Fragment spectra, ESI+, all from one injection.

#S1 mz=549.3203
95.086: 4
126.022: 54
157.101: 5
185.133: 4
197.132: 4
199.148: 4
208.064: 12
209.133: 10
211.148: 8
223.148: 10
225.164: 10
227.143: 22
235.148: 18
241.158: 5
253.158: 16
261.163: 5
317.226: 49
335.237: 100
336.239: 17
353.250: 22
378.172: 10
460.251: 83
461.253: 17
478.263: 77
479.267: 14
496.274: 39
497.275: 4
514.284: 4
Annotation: Best ion formula, uncertain: C26H49N2O8S+. This ion alone may not settle the call. Elutes at 199 s.

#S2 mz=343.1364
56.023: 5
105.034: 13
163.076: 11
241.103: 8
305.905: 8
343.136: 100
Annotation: Best ion formula, uncertain: C19H20NO5+. What was isolated is the M+1 isotope of that ion. Elutes at 198 s.

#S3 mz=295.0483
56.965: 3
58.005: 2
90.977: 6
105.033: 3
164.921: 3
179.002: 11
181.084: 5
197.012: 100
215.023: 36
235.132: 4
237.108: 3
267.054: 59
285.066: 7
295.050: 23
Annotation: Likely metal adduct ion. Elutes at 207 s.

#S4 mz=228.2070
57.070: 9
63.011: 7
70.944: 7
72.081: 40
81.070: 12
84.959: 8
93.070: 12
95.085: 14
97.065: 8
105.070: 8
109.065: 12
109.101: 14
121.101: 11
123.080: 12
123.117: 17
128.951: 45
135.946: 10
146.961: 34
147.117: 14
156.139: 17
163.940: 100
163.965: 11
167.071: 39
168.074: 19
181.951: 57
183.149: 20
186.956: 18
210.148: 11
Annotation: Losses from the precursor: C2H7N to 183.149. Best ion formula, uncertain: C12H26N3O+. A better scan would help confirm this. Elutes at 202 s.

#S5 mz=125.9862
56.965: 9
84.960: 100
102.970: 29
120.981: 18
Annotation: Reads as calcium adduct ion (CaC3H4NO2+). Elutes at 203 s.

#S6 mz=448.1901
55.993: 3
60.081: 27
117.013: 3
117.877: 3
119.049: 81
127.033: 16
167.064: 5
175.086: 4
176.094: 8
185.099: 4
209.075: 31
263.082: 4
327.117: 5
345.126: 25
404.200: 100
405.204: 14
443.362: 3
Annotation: Losses from the precursor: CO2 to 404.200. Ranked ion formulas (unconfirmed): C22H30N3O5S+, score 0.72. If right, neutral C22H29N3O5S, [M+H]+. Under C22H30N3O5S+: fragment formulas: 404.200 C21H30N3O3S+, 119.049 C8H7O+. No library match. Elutes at 202 s.

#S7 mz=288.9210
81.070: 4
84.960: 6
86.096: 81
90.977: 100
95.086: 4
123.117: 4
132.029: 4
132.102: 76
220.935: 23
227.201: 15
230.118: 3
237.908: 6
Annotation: Likely inorganic or metal-containing ion. A better scan would help confirm this. Elutes at 208 s.

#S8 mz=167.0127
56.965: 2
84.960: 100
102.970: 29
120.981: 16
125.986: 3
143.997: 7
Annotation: Likely inorganic or metal-containing ion. Elutes at 201 s.

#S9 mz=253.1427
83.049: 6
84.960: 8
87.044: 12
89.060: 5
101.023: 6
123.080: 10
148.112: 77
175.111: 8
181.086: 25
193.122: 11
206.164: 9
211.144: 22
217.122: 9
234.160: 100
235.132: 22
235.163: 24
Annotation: Losses from the precursor: H2O to 235.132, C2H4O2 to 193.122. Best ion formula, uncertain: C14H21O4+. A better scan would help confirm this. Elutes at 202 s.

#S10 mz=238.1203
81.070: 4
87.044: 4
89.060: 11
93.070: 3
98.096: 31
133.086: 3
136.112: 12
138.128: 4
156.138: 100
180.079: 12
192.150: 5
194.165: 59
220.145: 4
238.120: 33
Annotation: Small ions: 156.138 C9H18NO+, 136.112 C9H14N+, 98.096 C6H12N+, 89.060 C4H9O2+. No formula scored well. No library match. Elutes at 202 s.

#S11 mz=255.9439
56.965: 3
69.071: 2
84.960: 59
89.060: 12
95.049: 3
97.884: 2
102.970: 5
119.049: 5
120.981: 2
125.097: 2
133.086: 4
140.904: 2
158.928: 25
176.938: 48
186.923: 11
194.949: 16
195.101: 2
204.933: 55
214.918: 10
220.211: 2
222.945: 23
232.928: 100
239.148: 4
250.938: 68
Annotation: Likely inorganic or metal-containing ion. Elutes at 198 s.

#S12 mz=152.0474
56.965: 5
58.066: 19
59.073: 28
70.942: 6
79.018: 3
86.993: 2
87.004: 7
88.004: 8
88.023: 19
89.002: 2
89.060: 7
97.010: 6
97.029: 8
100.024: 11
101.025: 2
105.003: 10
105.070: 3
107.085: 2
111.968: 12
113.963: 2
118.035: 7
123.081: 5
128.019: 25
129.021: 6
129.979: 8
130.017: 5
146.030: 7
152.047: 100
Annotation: Best ion formula, uncertain: C6H11KNO+. This ion alone may not settle the call. Elutes at 204 s.

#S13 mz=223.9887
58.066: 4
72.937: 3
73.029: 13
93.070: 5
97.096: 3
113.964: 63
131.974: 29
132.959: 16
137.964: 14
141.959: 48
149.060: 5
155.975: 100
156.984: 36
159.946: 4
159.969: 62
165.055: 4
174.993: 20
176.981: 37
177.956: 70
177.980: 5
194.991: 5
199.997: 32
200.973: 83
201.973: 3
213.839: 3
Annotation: Likely inorganic or metal-containing ion. Elutes at 205 s.

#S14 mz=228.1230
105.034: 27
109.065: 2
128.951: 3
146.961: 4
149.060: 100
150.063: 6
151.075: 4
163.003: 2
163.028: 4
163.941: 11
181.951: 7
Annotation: [M+NH4]+ of C11H14O4, probably 2-(2-Hydroxyethoxy)ethyl benzoate, O=C(OCCOCCO)c1ccccc1. Class: Benzene and substituted derivatives. Elutes at 207 s.
Chance of each structure for C11H14O4 [M+NH4]+: 0.76 2-(2-Hydroxyethoxy)ethyl benzoate, O=C(OCCOCCO)c1ccccc1; 0.24 other

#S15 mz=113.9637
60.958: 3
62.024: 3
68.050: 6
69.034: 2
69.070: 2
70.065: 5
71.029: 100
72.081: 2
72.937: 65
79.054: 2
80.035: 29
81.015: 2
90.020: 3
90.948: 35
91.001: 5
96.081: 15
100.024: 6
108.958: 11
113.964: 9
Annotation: Reads as iron adduct ion (FeC2H4NO+). A better scan would help confirm this. Elutes at 206 s.
